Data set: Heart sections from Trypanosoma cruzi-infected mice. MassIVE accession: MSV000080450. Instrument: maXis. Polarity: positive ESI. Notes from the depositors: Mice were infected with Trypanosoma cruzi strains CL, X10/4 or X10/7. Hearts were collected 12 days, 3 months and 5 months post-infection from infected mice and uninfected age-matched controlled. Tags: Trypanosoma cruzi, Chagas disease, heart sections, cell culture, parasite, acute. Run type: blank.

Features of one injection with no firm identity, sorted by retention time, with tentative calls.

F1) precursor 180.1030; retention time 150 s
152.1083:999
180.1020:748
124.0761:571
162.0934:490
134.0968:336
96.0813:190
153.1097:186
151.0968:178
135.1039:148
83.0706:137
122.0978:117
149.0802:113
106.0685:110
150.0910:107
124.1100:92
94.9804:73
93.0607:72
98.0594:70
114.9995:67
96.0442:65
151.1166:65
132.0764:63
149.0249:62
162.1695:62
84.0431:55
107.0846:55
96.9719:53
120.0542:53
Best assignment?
C10H14NO2+; most likely C10H13NO2 as [M+H]+. No structure assigned. A better scan would help confirm this.
Ranked candidates for C10H13NO2 [M+H]+: fusaric acid, CCCCc1ccc(C(=O)O)nc1 (0.10); Maltoxazine, O=C1CCC2=C1N1CCCC1OC2 (0.03); other (0.87)
Annotated peaks: 84.0431: C4H6NO+ (C6H8O lost); 96.0442: C5H6NO+ (C5H8O lost); 96.0813: C6H10N+ (C4H4O2 lost); 98.0594: C5H8NO+ (C5H6O lost); 107.0846: C8H11+ (C2H3NO2 lost); 122.0978: C8H12N+ (C2H2O2 lost); 124.0761: C7H10NO+ (C3H4O lost); 134.0968: C9H12N+ (CH2O2 lost); 150.0910: C9H12NO+ (CH2O lost); 152.1083: C9H14NO+ (CO lost); 180.1020: C10H14NO2+ (precursor)

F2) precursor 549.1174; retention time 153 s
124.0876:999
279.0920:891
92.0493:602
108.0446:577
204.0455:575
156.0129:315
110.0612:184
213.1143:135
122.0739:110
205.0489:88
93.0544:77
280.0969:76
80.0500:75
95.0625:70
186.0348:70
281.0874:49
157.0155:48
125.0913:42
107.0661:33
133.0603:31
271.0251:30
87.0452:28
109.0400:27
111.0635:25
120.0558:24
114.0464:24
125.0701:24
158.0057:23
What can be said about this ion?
Fragments with one fitting formula: 80.0500 C5H6N+. Tentative formulas, best first: C24H25N2O11S+, score 0.08. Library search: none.

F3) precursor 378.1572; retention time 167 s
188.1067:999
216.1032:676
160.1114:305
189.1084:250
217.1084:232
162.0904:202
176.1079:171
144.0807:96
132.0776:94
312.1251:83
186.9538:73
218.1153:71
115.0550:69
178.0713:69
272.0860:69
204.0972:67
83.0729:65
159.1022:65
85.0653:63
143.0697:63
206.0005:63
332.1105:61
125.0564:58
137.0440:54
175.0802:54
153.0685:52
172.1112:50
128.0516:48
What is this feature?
Tentative composition C19H24NO7+. A better scan would help confirm this.
Annotated peaks: 85.0653: C5H9O+; 115.0550: C9H7+; 137.0440: C4H9O5+; 143.0697: C7H11O3+; 144.0807: C10H10N+; 153.0685: C12H9+; 159.1022: C8H15O3+; 160.1114: C11H14N+; 162.0904: C10H12NO+; 172.1112: C12H14N+; 176.1079: C11H14NO+; 178.0713: C6H12NO5+; 188.1067: C12H14NO+ (C7H10O6 lost); 216.1032: C13H14NO2+ (C6H10O5 lost); 312.1251: C18H18NO4+ (CH6O3 lost); 332.1105: C17H18NO6+ (C2H6O lost)

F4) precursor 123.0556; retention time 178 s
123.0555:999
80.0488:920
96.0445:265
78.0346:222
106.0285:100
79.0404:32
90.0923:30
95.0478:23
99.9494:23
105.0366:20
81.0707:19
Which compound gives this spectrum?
Likely Nicotinamide, NC(=O)c1cccnc1 (C6H6N2O, [M+H]+).
Ranked candidates for C6H6N2O [M+H]+: Nicotinamide, NC(=O)c1cccnc1 (0.90); other (0.10)
Annotated peaks: 78.0346: C5H4N+ (CH3NO lost); 80.0488: C5H6N+ (HNCO lost); 96.0445: C5H6NO+ (HCN lost); 106.0285: C6H4NO+ (NH3 lost); 123.0555: C6H7N2O+ (precursor)

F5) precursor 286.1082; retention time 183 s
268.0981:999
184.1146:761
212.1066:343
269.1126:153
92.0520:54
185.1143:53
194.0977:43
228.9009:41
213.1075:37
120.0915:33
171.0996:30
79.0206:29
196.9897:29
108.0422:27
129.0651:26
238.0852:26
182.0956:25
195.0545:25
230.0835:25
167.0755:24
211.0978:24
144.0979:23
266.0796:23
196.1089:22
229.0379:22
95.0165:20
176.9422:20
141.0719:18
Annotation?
Losses from the precursor: H2O to 268.0981, C2H2O3 to 212.1066. Tentative formulas, best first: C11H21NNaO4S+, score 0.33. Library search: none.

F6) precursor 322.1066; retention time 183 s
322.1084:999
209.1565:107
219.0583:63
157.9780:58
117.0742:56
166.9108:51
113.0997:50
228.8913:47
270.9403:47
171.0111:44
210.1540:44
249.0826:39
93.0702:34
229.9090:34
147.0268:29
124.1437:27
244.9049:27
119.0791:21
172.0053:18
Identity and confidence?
The ion is C17H17NNaO4+. Another ion of the same compound would help confirm this.

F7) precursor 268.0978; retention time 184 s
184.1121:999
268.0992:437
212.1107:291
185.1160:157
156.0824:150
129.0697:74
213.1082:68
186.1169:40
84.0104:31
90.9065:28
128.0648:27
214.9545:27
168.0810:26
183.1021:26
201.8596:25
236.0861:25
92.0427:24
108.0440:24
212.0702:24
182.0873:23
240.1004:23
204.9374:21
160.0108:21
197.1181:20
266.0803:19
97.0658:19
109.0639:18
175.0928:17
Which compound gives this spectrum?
Tentative composition C16H14NO3+. Possibly formed in the source.
Annotated peaks: 129.0697: C10H9+ (C6H5NO3 lost); 156.0824: C11H10N+ (C5H4O3 lost); 184.1121: C13H14N+ (C3O3 lost); 268.0992: C16H14NO3+ (precursor)

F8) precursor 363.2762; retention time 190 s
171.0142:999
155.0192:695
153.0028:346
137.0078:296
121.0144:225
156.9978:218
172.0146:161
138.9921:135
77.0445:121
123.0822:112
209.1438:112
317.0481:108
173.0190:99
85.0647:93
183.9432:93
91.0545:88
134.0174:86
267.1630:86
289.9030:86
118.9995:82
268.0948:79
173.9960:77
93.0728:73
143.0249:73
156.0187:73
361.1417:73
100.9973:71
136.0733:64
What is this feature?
Fragments with one fitting formula: 123.0822 C8H11O+, 91.0545 C7H7+. No confident formula. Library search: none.

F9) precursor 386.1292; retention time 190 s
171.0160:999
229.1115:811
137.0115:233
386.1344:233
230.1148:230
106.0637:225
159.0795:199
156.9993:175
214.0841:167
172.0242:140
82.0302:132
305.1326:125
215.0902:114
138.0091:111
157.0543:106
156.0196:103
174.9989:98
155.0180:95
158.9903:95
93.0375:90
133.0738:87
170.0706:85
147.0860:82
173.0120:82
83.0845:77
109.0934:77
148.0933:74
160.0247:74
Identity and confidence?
The ion is C18H20N5O3S+. A better scan would help confirm this.

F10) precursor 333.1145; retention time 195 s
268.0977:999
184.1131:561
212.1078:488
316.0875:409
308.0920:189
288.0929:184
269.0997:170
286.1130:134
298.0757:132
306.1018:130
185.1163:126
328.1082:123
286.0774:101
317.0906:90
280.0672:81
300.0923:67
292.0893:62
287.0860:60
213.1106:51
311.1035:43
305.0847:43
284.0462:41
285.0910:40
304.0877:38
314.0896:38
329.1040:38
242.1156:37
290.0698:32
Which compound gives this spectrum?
Likely metal adduct ion.

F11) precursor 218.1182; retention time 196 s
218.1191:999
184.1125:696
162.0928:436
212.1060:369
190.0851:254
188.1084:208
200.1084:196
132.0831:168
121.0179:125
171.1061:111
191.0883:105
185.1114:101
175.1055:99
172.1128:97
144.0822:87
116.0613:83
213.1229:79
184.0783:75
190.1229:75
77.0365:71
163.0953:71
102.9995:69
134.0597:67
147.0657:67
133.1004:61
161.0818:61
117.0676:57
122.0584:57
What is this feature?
The ion is C13H16NO2+.

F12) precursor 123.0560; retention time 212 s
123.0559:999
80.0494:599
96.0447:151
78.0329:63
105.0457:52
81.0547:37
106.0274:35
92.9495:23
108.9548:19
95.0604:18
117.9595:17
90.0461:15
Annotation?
Likely Nicotinamide, NC(=O)c1cccnc1 (C6H6N2O, [M+H]+).
Ranked candidates for C6H6N2O [M+H]+: Nicotinamide, NC(=O)c1cccnc1 (0.90); other (0.10)
Annotated peaks: 78.0329: C5H4N+ (CH3NO lost); 80.0494: C5H6N+ (HNCO lost); 96.0447: C5H6NO+ (HCN lost); 105.0457: C6H5N2+ (H2O lost); 106.0274: C6H4NO+ (NH3 lost); 123.0559: C6H7N2O+ (precursor)

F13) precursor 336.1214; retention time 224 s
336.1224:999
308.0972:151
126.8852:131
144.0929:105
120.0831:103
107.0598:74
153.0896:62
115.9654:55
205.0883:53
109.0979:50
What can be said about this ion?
The ion is C18H19NNaO4+. Another ion of the same compound would help confirm this.

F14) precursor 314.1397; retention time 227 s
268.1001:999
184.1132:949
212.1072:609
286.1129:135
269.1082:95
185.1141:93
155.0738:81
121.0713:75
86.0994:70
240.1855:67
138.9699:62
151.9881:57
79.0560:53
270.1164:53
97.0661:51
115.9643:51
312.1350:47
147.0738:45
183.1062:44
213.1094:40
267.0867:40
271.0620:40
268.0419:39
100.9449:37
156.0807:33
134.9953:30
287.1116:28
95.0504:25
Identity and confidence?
The ion is C18H20NO4+. A better scan would help confirm this.
Annotated peaks: 97.0661: C6H9O+; 184.1132: C13H14N+ (C5H6O4 lost); 212.1072: C14H14NO+ (C4H6O3 lost)

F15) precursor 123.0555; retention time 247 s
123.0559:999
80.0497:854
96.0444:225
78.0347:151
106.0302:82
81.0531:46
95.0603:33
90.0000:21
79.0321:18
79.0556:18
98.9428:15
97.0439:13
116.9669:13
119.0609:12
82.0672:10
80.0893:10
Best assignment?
Likely Nicotinamide, NC(=O)c1cccnc1 (C6H6N2O, [M+H]+).
Ranked candidates for C6H6N2O [M+H]+: Nicotinamide, NC(=O)c1cccnc1 (0.90); other (0.10)
Annotated peaks: 78.0347: C5H4N+ (CH3NO lost); 80.0497: C5H6N+ (HNCO lost); 96.0444: C5H6NO+ (HCN lost); 106.0302: C6H4NO+ (NH3 lost); 123.0559: C6H7N2O+ (precursor)

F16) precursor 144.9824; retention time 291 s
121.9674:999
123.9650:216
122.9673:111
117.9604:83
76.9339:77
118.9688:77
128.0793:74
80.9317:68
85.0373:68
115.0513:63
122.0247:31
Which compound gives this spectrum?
Likely inorganic or metal-containing ion.

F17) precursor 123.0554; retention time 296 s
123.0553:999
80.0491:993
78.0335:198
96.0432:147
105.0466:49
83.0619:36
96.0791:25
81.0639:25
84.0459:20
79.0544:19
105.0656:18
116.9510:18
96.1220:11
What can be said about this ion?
Likely Nicotinamide, NC(=O)c1cccnc1 (C6H6N2O, [M+H]+). Class: Pyridines and derivatives.
Ranked candidates for C6H6N2O [M+H]+: Nicotinamide, NC(=O)c1cccnc1 (0.89); other (0.11)
Annotated peaks: 78.0335: C5H4N+ (CH3NO lost); 80.0491: C5H6N+ (HNCO lost); 96.0432: C5H6NO+ (HCN lost); 123.0553: C6H7N2O+ (precursor)

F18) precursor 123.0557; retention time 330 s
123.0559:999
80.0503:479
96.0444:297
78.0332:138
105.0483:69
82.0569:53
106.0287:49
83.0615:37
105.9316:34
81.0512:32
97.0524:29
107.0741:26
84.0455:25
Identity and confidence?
Likely Nicotinamide, NC(=O)c1cccnc1 (C6H6N2O, [M+H]+).
Ranked candidates for C6H6N2O [M+H]+: Nicotinamide, NC(=O)c1cccnc1 (0.89); other (0.11)
Annotated peaks: 78.0332: C5H4N+ (CH3NO lost); 80.0503: C5H6N+ (HNCO lost); 84.0455: C4H6NO+ (C2HN lost); 96.0444: C5H6NO+ (HCN lost); 106.0287: C6H4NO+ (NH3 lost); 123.0559: C6H7N2O+ (precursor)

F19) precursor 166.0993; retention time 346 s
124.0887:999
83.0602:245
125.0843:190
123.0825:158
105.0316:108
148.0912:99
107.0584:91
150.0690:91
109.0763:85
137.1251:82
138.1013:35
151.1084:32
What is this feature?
Losses from the precursor: C2H2O to 124.0887. Fragments with one fitting formula: 109.0763 C6H9N2+. Tentative formulas, best first: C8H12N3O+, score 0.48. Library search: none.
